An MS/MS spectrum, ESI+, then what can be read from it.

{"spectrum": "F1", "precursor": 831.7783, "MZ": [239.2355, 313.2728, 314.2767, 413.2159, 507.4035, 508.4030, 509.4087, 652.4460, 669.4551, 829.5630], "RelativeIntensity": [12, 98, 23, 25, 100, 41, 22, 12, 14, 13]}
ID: Best ion formula, uncertain: C54H103O5+. Observed at 9.5 min.
Peak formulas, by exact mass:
  239.2355 C16H31O+
  313.2728 C19H37O3+
  507.4035 C31H55O5+

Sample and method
Organism: Cyanobacteria
MS platform: maXis
Study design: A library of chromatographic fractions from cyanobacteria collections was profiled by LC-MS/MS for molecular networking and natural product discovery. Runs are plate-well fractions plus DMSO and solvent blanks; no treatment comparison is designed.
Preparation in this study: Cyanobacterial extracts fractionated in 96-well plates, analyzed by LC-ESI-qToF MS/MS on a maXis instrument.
Method: LC-ESI-qToF MS/MS, maXis
Dataset: Cyanobacteria
Accession: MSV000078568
